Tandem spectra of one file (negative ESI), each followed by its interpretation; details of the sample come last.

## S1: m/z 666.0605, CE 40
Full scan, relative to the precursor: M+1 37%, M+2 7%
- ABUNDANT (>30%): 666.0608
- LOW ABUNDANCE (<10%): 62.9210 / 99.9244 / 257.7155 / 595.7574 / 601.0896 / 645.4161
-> Reads as inorganic or metal-containing ion. Confidence 0.65. Observed at 0.7 min.

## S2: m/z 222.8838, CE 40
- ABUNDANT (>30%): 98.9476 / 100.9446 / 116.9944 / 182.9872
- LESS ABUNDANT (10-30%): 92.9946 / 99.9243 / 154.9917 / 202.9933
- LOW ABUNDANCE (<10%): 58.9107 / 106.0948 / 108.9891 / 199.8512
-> Reads as inorganic or metal-containing ion. Confidence 0.80. Observed at 1.7 min.

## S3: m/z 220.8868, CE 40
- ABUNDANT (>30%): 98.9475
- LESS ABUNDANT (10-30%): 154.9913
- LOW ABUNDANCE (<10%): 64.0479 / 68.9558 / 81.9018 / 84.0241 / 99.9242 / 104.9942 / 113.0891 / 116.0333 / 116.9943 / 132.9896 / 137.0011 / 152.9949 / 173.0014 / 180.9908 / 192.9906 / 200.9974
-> Reads as inorganic or metal-containing ion. Confidence 0.80. Observed at 2.0 min.

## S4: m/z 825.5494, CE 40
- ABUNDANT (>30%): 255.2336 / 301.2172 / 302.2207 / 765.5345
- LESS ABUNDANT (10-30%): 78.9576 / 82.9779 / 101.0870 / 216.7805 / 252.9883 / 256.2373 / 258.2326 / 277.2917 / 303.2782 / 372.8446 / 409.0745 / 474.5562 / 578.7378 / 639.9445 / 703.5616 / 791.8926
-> Ion formula C45H79NO10P-; adduct and structure open. What was isolated is the M+1 isotope of that ion. Observed at 6.0 min.

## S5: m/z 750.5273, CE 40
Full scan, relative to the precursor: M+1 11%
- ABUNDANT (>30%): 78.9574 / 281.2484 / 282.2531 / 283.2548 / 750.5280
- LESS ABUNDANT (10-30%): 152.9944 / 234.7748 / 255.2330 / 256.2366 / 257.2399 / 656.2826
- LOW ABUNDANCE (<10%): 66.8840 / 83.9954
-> Best ion formula, uncertain: C43H75NO7P-. What was isolated is the M+2 isotope of that ion. Observed at 7.5 min.

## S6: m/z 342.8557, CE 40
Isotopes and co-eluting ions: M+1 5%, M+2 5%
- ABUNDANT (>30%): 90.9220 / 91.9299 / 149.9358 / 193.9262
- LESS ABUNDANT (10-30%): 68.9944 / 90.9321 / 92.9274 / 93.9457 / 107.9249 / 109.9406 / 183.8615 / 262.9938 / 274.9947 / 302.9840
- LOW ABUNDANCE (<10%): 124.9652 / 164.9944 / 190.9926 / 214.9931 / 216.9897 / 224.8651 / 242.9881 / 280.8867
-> Reads as inorganic or metal-containing ion. Confidence 0.80. Observed at 9.7 min.

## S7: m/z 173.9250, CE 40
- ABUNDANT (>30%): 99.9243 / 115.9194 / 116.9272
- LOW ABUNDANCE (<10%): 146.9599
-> Reads as metal adduct ion. Confidence 0.86. Observed at 9.8 min.

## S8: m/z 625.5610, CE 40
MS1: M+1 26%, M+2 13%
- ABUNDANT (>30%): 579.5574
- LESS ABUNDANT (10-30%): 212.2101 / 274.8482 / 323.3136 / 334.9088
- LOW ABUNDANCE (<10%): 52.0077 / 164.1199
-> Ion formula C38H74NO5-; adduct and structure open. What was isolated is the M+1 isotope of that ion. Confidence 0.98. Observed at 13.3 min.

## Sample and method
Organism or sample type: Mus musculus
Mass spectrometer: Thermo Q Exactive Plus Orbitrap
Study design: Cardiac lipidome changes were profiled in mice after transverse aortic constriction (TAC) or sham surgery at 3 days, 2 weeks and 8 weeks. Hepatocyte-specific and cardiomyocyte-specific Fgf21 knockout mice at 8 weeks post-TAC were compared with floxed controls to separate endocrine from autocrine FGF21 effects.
This injection: genotype: Fgf21 floxed control (wild type); treatment: transverse aortic constriction; material: heart; method: negative ion mode, reversed phase C18; time: 3 days post-surgery
Title: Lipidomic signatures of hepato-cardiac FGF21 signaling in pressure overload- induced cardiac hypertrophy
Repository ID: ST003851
